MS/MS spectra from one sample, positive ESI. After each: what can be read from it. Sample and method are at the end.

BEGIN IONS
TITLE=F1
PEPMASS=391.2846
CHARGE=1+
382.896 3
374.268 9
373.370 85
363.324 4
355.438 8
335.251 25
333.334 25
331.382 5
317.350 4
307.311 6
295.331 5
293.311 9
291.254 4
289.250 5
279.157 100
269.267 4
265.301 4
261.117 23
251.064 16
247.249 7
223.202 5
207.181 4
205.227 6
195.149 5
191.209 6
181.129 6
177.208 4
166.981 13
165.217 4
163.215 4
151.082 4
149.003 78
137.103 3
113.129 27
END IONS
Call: Ion formula probably C24H39O4+. Some main peaks are unassigned, so the spectrum may be mixed. Observed at 1662 s.

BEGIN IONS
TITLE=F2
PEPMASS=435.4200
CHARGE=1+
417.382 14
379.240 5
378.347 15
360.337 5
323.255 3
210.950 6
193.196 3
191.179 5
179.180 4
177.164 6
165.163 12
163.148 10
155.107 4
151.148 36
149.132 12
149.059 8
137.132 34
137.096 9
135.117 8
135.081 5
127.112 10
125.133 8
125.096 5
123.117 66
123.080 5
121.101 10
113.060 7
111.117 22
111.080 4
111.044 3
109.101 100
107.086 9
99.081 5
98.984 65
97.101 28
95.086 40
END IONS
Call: By mass alone: 165.163 C12H21+, 163.148 C12H19+, 151.148 C11H19+, 149.132 C11H17+, 137.132 C10H17+, 135.117 C10H15+, 125.133 C9H17+, 123.117 C9H15+, 121.101 C9H13+, 111.117 C8H15+, 109.101 C8H13+, 107.086 C8H11+, 97.101 C7H13+, 95.086 C7H11+. No confident formula. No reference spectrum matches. Observed at 1665 s.

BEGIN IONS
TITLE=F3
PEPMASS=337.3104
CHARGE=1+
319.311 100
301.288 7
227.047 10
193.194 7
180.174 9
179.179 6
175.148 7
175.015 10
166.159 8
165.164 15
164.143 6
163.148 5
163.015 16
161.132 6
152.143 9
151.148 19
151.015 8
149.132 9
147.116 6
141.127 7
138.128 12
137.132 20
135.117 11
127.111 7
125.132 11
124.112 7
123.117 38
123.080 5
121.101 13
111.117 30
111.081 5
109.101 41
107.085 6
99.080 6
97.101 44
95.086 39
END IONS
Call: The ion is C22H41O2+. Confidence 0.94. Observed at 1666 s.
Peak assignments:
- m/z 301.288 C22H37+ (loss of 2 H2O)
- m/z 193.194 C14H25+ (loss of C8H16O2)
- m/z 179.179 C13H23+ (loss of C9H18O2)
- m/z 175.148 C13H19+ (loss of C9H22O2)
- m/z 165.164 C12H21+ (loss of C10H20O2)
- m/z 163.148 C12H19+ (loss of C10H22O2)
- m/z 161.132 C12H17+ (loss of C10H24O2)
- m/z 151.148 C11H19+ (loss of C11H22O2)
- m/z 149.132 C11H17+ (loss of C11H24O2)
- m/z 147.116 C11H15+ (loss of C11H26O2)
- m/z 141.127 C9H17O+ (loss of C13H24O)
- m/z 137.132 C10H17+
- m/z 135.117 C10H15+
- m/z 127.111 C8H15O+
- m/z 125.132 C9H17+
- m/z 123.117 C9H15+
- m/z 123.080 C8H11O+
- m/z 121.101 C9H13+
- m/z 111.117 C8H15+
- m/z 111.081 C7H11O+
- m/z 109.101 C8H13+
- m/z 107.085 C8H11+
- m/z 99.080 C6H11O+
- m/z 97.101 C7H13+
- m/z 95.086 C7H11+

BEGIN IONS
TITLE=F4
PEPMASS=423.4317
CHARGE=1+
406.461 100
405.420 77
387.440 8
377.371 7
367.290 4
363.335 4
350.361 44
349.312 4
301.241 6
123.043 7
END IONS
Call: The ion is C27H55N2O+. This scan alone may not settle the call. Observed at 1670 s.

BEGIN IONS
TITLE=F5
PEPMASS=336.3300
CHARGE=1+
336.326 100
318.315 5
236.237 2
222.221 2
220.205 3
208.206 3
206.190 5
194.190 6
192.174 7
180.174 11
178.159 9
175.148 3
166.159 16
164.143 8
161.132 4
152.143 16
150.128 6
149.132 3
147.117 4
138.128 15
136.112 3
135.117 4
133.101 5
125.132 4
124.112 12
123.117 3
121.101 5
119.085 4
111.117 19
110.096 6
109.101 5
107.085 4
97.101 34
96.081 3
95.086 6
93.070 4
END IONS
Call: By mass alone: 136.112 C9H14N+, 135.117 C10H15+, 133.101 C10H13+, 125.132 C9H17+, 124.112 C8H14N+, 123.117 C9H15+, 121.101 C9H13+, 119.085 C9H11+, 111.117 C8H15+, 110.096 C7H12N+, 109.101 C8H13+, 107.085 C8H11+, 97.101 C7H13+, 96.081 C6H10N+, 95.086 C7H11+, 93.070 C7H9+. No confident formula. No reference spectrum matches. Observed at 1681 s.

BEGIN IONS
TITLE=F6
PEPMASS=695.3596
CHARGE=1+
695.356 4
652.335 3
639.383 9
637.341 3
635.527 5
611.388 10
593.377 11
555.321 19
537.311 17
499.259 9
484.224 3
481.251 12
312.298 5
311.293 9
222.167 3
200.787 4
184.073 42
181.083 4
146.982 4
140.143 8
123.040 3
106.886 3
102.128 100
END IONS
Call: By mass alone: 140.143 C9H18N+, 102.128 C6H16N+. No confident formula. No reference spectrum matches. Observed at 1686 s.

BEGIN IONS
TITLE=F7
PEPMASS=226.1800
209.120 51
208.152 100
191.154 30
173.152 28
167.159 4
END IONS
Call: The ion is C13H24NO2+. This scan alone may not settle the call. Some main peaks are unassigned, so the spectrum may be mixed. Observed at 1689 s.

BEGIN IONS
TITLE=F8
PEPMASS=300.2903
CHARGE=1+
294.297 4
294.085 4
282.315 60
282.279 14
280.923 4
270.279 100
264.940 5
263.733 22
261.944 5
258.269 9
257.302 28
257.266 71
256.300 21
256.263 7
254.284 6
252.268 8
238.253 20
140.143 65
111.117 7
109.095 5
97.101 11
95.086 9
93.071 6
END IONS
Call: Ion formula probably C18H38NO2+. Confidence 0.83. Observed at 1690 s.
Peak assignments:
- m/z 282.279 C18H36NO+ (loss of H2O)
- m/z 270.279 C17H36NO+ (loss of CH2O)
- m/z 256.300 C17H38N+ (loss of CO2)
- m/z 256.263 C16H34NO+ (loss of C2H4O)
- m/z 254.284 C17H36N+ (loss of CH2O2)
- m/z 252.268 C17H34N+ (loss of CH4O2)
- m/z 238.253 C16H32N+ (loss of C2H6O2)
- m/z 140.143 C9H18N+ (loss of C9H20O2)
- m/z 111.117 C8H15+ (loss of C10H23NO2)
- m/z 97.101 C7H13+
- m/z 95.086 C7H11+
- m/z 93.071 C7H9+

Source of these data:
Source: Homo sapiens
Instrument: LTQ Orbitrap Velos
Run details: method: lipidomics LC-MS/MS, HSST3 column, positive mode; treatment: mock infection (control); time: 48 h; material: primary lung fibroblasts
Study: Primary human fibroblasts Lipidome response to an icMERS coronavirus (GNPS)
